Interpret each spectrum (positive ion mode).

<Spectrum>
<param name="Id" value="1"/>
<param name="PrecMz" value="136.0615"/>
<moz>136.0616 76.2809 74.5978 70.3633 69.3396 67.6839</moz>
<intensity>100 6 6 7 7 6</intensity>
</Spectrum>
Ion formula C5H6N5+; adduct and structure open. A better scan would help confirm this. Elutes at 13.8 min. CE 50.

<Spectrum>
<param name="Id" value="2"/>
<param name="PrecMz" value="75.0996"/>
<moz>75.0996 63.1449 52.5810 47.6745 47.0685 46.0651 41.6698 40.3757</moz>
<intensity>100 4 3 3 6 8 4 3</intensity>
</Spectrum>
Ion formula C4H12N+; adduct and structure open. The selected precursor is its M+1 isotope peak. Elutes at 13.8 min. CE 50.

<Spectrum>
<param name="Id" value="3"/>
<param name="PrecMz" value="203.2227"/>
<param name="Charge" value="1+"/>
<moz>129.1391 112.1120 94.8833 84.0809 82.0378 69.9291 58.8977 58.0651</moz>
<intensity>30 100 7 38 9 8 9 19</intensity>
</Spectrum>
Ion formula C10H27N4+; adduct and structure open. A better scan would help confirm this. Some main peaks are unassigned, so the spectrum may be mixed. Elutes at 13.8 min. CE 50.

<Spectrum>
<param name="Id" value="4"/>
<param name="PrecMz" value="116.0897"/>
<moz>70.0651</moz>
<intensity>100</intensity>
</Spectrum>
Ion formula C5H11N2O+; adduct and structure open. The selected precursor is its M+1 isotope peak. Confidence 0.98. The spectrum may be mixed. Elutes at 13.8 min. CE 50.

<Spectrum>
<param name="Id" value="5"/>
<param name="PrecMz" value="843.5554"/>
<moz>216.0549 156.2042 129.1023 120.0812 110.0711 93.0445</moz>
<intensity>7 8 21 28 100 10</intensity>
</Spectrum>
By mass alone: 129.1023 C6H13N2O+, 110.0711 C5H8N3+, 93.0445 C5H5N2+. Possible markers: 110.0711 (histidine immonium). No confident formula. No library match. The spectrum may be mixed. Elutes at 13.8 min. CE 50.

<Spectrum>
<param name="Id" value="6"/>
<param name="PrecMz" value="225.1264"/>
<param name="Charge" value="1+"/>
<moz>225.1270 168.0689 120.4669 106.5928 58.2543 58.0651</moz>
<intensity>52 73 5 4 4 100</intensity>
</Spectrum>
Ion formula C8H21N2O3S+; adduct and structure open. Confidence 0.99. Elutes at 13.8 min. CE 50.
Possible structures for C8H21N2O3S [M]+ (probability): 3-aminopropyl-dimethyl-(3-sulfopropyl)azanium, C[N+](C)(CCCN)CCCS(=O)(=O)O 30% | none of these 70%
Peak assignments: 58.0651: C3H8N+ | 168.0689: C5H14NO3S+ (C3H7N lost) | 225.1270: C8H21N2O3S+ (precursor)

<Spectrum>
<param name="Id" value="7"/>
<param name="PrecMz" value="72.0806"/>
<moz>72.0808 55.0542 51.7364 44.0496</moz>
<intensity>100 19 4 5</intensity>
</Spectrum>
Likely formula C4H9N ([M+H]+, ion C4H10N+). Confidence 0.88. Elutes at 13.8 min. CE 50.
Possible structures (probability): Pyrrolidine, C1CCNC1 as [M+H]+ 22% | 1-aminobutan-2-ol, CCC(O)CN as [M+H-H2O]+ 3% | none of these 75%
Peak assignments: 44.0496: C2H6N+ (C2H4 lost) | 55.0542: C4H7+ (NH3 lost) | 72.0808: C4H10N+ (precursor)

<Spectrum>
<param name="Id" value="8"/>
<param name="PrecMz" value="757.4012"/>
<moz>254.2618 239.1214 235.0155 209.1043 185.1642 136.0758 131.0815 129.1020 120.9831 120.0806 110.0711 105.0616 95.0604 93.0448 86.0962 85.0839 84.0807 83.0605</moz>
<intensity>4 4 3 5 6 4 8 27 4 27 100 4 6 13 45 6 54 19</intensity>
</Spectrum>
By mass alone: 131.0815 C5H11N2O2+, 129.1020 C6H13N2O+, 120.0806 C8H10N+, 110.0711 C5H8N3+, 95.0604 C5H7N2+, 93.0448 C5H5N2+, 86.0962 C5H12N+, 84.0807 C5H10N+, 83.0605 C4H7N2+. Possible markers: 120.0806 (phenylalanine immonium), 110.0711 (histidine immonium), 86.0962 (leucine or isoleucine immonium). No confident formula. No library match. Elutes at 13.8 min. CE 50.

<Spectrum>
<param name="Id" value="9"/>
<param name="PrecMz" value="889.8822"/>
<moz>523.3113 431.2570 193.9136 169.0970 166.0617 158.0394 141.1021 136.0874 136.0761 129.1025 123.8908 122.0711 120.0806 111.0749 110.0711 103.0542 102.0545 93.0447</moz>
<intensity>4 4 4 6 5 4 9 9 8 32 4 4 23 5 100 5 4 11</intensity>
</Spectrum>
By mass alone: 169.0970 C8H13N2O2+, 141.1021 C7H13N2O+, 129.1025 C6H13N2O+, 120.0806 C8H10N+, 110.0711 C5H8N3+, 93.0447 C5H5N2+. Possible markers: 120.0806 (phenylalanine immonium), 110.0711 (histidine immonium). No confident formula. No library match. The spectrum may be mixed. Elutes at 13.8 min. CE 50.

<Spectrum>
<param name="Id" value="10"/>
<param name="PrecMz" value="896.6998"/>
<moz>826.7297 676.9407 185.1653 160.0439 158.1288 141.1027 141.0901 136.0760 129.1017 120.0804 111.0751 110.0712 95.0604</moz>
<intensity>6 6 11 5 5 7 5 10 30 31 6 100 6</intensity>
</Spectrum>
By mass alone: 158.1288 C7H16N3O+, 136.0760 C8H10NO+, 129.1017 C6H13N2O+, 120.0804 C8H10N+, 110.0712 C5H8N3+, 95.0604 C5H7N2+. Possible markers: 120.0804 (phenylalanine immonium), 110.0712 (histidine immonium). No confident formula. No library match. Elutes at 13.8 min. CE 50.

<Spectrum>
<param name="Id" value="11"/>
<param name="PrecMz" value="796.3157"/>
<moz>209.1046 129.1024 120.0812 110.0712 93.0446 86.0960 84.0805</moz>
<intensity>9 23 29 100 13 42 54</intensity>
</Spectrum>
By mass alone: 129.1024 C6H13N2O+, 110.0712 C5H8N3+, 93.0446 C5H5N2+, 86.0960 C5H12N+, 84.0805 C5H10N+. Possible markers: 110.0712 (histidine immonium), 86.0960 (leucine or isoleucine immonium), 84.0805 (lysine or pipecolate immonium). No confident formula. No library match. The spectrum may be mixed. Elutes at 13.8 min. CE 50.

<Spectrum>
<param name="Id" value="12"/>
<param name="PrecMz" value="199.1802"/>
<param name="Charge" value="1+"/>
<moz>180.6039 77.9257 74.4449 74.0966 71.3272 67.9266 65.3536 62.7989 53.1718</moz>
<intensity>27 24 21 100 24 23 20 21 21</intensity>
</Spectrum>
Likely formula C11H22N2O ([M+H]+, ion C11H23N2O+). Some main peaks are unassigned, so the spectrum may be mixed. Elutes at 13.8 min. CE 50.

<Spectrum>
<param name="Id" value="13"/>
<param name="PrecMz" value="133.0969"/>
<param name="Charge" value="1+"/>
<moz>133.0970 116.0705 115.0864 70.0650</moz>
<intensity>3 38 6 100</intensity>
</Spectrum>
[M+H]+ of C5H12N2O2, probably Ornithine, NCCCC(N)C(=O)O. Confidence 0.83. Elutes at 13.8 min. CE 50.
Possible structures for C5H12N2O2 [M+H]+ (probability): Ornithine, NCCCC(N)C(=O)O 83% | none of these 17%
Peak assignments: 70.0650: C4H8N+ (CH5NO2 lost) | 115.0864: C5H11N2O+ (H2O lost) | 116.0705: C5H10NO2+ (NH3 lost) | 133.0970: C5H13N2O2+ (precursor)

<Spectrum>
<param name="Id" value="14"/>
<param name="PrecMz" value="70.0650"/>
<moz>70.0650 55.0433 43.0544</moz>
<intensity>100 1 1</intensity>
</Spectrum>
Ion formula C4H8N+; adduct and structure open. A better scan would help confirm this. Confidence 0.97. Elutes at 13.8 min. CE 50.
Peak assignments: 43.0544: C3H7+ (HCN lost) | 70.0650: C4H8N+ (precursor)

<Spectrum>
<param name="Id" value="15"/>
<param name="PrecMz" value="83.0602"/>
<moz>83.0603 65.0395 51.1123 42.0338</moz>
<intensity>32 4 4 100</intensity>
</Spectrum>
Ion formula C4H7N2+; adduct and structure open. A better scan would help confirm this. Confidence 0.98. Elutes at 13.8 min. CE 50.
Peak assignments: 42.0338: C2H4N+ (C2H3N lost) | 83.0603: C4H7N2+ (precursor)

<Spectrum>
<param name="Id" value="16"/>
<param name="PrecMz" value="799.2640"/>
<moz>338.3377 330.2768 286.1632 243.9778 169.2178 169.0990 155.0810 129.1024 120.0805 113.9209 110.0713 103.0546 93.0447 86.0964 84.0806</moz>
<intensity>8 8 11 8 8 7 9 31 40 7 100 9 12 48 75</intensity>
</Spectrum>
By mass alone: 155.0810 C7H11N2O2+, 129.1024 C6H13N2O+, 120.0805 C8H10N+, 110.0713 C5H8N3+, 103.0546 C8H7+, 93.0447 C5H5N2+, 86.0964 C5H12N+, 84.0806 C5H10N+. Possible markers: 120.0805 (phenylalanine immonium), 110.0713 (histidine immonium), 86.0964 (leucine or isoleucine immonium). No confident formula. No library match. Elutes at 13.8 min. CE 50.

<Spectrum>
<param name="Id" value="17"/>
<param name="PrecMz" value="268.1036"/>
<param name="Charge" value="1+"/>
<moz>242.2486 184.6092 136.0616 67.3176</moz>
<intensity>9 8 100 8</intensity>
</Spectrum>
Ion formula C10H14N5O4+; adduct and structure open. A better scan would help confirm this. Confidence 0.97. Elutes at 13.8 min. CE 50.
Possible structures for C10H13N5O4 [M+H]+ (probability): 2-(hydroxymethyl)-5-(2-imino-1H-purin-9-yl)oxolane-3,4-diol, N=c1nc2c(c[nH]1)ncn2C1OC(CO)C(O)C1O 14% | Adenosine, Nc1ncnc2c1ncn2C1OC(CO)C(O)C1O 5% | 2-(6-aminopurin-9-yl)oxane-3,4,5-triol, Nc1ncnc2c1ncn2C1OCC(O)C(O)C1O 4% | none of these 77%
Peak assignments: 136.0616: C5H6N5+

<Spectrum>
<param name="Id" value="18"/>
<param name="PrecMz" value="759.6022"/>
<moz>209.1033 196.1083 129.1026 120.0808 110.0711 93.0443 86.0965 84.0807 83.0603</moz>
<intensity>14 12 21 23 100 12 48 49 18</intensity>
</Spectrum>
By mass alone: 129.1026 C6H13N2O+, 120.0808 C8H10N+, 110.0711 C5H8N3+, 93.0443 C5H5N2+, 86.0965 C5H12N+, 84.0807 C5H10N+, 83.0603 C4H7N2+. Possible markers: 120.0808 (phenylalanine immonium), 110.0711 (histidine immonium), 86.0965 (leucine or isoleucine immonium). No confident formula. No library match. The spectrum may be mixed. Elutes at 13.8 min. CE 50.

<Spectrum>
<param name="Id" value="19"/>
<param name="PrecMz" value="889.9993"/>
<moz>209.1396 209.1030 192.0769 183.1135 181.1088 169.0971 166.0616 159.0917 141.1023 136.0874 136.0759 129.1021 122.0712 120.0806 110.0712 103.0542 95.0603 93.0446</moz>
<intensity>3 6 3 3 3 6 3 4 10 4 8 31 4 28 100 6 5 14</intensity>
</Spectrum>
By mass alone: 169.0971 C8H13N2O2+, 141.1023 C7H13N2O+, 136.0759 C8H10NO+, 129.1021 C6H13N2O+, 120.0806 C8H10N+, 110.0712 C5H8N3+, 103.0542 C8H7+, 93.0446 C5H5N2+. Possible markers: 120.0806 (phenylalanine immonium), 110.0712 (histidine immonium). No confident formula. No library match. The spectrum may be mixed. Elutes at 13.8 min. CE 50.

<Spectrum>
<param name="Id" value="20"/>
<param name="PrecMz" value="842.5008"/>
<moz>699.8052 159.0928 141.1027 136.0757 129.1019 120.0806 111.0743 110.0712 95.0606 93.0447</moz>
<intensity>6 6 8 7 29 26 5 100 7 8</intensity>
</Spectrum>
By mass alone: 136.0757 C8H10NO+, 129.1019 C6H13N2O+, 120.0806 C8H10N+, 110.0712 C5H8N3+, 95.0606 C5H7N2+, 93.0447 C5H5N2+. Possible markers: 120.0806 (phenylalanine immonium), 110.0712 (histidine immonium). No confident formula. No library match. The spectrum may be mixed. Elutes at 13.8 min. CE 50.

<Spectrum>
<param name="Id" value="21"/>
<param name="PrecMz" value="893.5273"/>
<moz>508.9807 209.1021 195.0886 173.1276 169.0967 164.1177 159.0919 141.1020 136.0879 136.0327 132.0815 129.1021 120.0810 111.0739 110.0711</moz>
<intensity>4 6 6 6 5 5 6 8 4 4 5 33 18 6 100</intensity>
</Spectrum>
By mass alone: 169.0967 C8H13N2O2+, 159.0919 C10H11N2+, 141.1020 C7H13N2O+, 129.1021 C6H13N2O+, 120.0810 C8H10N+, 110.0711 C5H8N3+. Possible markers: 120.0810 (phenylalanine immonium), 110.0711 (histidine immonium). No confident formula. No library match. The spectrum may be mixed. Elutes at 13.8 min. CE 50.

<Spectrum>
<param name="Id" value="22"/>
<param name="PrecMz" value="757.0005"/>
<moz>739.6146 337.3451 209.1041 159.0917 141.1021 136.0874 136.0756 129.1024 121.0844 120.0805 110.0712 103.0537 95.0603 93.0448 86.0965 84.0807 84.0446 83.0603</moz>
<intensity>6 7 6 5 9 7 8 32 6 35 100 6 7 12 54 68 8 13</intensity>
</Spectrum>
By mass alone: 159.0917 C10H11N2+, 141.1021 C7H13N2O+, 136.0756 C8H10NO+, 129.1024 C6H13N2O+, 120.0805 C8H10N+, 110.0712 C5H8N3+, 103.0537 C8H7+, 95.0603 C5H7N2+, 93.0448 C5H5N2+, 86.0965 C5H12N+, 84.0807 C5H10N+, 84.0446 C4H6NO+, 83.0603 C4H7N2+. Possible markers: 120.0805 (phenylalanine immonium), 110.0712 (histidine immonium), 86.0965 (leucine or isoleucine immonium). No confident formula. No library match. The spectrum may be mixed. Elutes at 13.8 min. CE 50.

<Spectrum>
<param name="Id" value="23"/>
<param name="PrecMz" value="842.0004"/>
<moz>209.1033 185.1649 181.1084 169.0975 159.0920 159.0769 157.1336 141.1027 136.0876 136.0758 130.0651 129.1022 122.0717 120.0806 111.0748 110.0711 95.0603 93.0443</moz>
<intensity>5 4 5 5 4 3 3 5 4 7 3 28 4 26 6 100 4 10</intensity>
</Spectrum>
By mass alone: 136.0758 C8H10NO+, 129.1022 C6H13N2O+, 120.0806 C8H10N+, 110.0711 C5H8N3+, 93.0443 C5H5N2+. Possible markers: 120.0806 (phenylalanine immonium), 110.0711 (histidine immonium). No confident formula. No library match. The spectrum may be mixed. Elutes at 13.8 min. CE 50.

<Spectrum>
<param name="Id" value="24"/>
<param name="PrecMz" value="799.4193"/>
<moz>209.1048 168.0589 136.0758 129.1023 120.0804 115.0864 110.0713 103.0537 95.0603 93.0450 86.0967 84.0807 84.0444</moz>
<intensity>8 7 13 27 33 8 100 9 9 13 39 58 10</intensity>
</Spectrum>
By mass alone: 136.0758 C8H10NO+, 129.1023 C6H13N2O+, 120.0804 C8H10N+, 115.0864 C5H11N2O+, 110.0713 C5H8N3+, 103.0537 C8H7+, 95.0603 C5H7N2+, 93.0450 C5H5N2+, 86.0967 C5H12N+, 84.0807 C5H10N+, 84.0444 C4H6NO+. Possible markers: 120.0804 (phenylalanine immonium), 110.0713 (histidine immonium), 86.0967 (leucine or isoleucine immonium). No confident formula. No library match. The spectrum may be mixed. Elutes at 13.8 min. CE 50.

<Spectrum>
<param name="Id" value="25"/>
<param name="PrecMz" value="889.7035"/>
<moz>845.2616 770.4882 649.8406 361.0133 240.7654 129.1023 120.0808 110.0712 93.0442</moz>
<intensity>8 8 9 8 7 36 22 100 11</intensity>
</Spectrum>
By mass alone: 129.1023 C6H13N2O+, 120.0808 C8H10N+, 110.0712 C5H8N3+, 93.0442 C5H5N2+. Possible markers: 120.0808 (phenylalanine immonium), 110.0712 (histidine immonium). No confident formula. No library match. The spectrum may be mixed. Elutes at 13.8 min. CE 50.

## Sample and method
Mass spectrometer: Thermo Orbitrap Exploris 240
Sample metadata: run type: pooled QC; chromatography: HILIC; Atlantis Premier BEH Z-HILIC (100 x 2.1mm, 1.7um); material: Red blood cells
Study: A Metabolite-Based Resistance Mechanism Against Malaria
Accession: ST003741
